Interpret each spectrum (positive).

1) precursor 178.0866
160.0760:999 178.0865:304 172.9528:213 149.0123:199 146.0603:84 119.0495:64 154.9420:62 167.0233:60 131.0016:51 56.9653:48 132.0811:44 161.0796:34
[M+H]+ of C10H11NO2, probably 5-Hydroxytryptophol, OCCc1c[nH]c2ccc(O)cc12. Eluted at 1.1 min.
Annotated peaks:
119.0495 = C8H7O+
132.0811 = C9H10N+
146.0603 = C9H8NO+
160.0760 = C10H10NO+
178.0865 = precursor
Ranked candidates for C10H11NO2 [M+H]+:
5-Hydroxytryptophol, OCCc1c[nH]c2ccc(O)cc12, p=0.72
not listed, p=0.28

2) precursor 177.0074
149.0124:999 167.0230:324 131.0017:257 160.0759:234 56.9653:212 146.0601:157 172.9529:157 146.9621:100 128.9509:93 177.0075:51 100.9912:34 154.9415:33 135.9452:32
Likely metal adduct ion. Eluted at 1.2 min.

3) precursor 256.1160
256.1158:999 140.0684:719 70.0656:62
C10H19NNaO5+; most likely C10H19NO5 as [M+Na]+. No structure assigned. This scan alone may not settle the call. Eluted at 1.6 min.
Annotated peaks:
70.0656 = C4H8N+
140.0684 = C5H11NNaO2+
256.1158 = precursor

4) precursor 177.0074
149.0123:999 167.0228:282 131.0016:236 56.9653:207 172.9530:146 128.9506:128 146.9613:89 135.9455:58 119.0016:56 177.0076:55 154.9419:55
Likely metal adduct ion. Eluted at 1.8 min.

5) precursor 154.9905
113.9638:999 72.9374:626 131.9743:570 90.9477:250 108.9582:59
Likely inorganic or metal-containing ion. Eluted at 1.8 min.

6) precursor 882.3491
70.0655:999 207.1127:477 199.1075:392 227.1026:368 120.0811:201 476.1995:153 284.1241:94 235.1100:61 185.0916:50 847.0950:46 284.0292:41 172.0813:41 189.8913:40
Fragments with one fitting formula: 120.0811 C8H10N+, 70.0655 C4H8N+. Commonly read as 120.0811 (phenylalanine immonium), 70.0655 (proline immonium), though other structures fit. No formula scored well. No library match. Eluted at 2.2 min.

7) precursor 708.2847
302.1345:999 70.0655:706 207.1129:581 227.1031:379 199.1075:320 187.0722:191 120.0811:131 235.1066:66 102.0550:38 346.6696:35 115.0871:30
Fragments with one fitting formula: 120.0811 C8H10N+, 70.0655 C4H8N+. Commonly read as 70.0655 (proline immonium), though other structures fit. No formula scored well. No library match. Eluted at 2.2 min.

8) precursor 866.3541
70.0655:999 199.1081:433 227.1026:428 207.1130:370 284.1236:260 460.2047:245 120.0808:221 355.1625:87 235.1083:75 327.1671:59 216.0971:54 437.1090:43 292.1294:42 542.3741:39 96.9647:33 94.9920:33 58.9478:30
Tentative composition C36H52N9O16+. Eluted at 2.3 min.
Annotated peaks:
70.0655 = C4H8N+
120.0808 = C8H10N+
199.1081 = C9H15N2O3+
207.1130 = C11H15N2O2+
227.1026 = C10H15N2O4+
235.1083 = C12H15N2O3+
284.1236 = C12H18N3O5+
292.1294 = C14H18N3O4+
Ranked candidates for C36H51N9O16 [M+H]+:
CC(NC(=O)C(CO)NC(=O)CNC(=O)C(CCC(=O)O)NC(=O)C1CCCN1C(=O)C(CC(=O)O)NC(=O)CNC(=O)C(Cc1ccccc1)NC(=O)C(N)CO)C(=O)O (in silico), p=0.16
not listed, p=0.84

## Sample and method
Organism or sample type: Mus musculus
Instrument: Q Exactive
Study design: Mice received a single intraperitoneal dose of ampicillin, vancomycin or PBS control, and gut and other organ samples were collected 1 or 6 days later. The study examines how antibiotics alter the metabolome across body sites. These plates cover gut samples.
Extract: methanol-water (1:1)
Material: jejunum
Method: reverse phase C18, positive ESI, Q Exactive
Project: ABX 3D Mouse Plates 1-16
Tags: 3DMouse
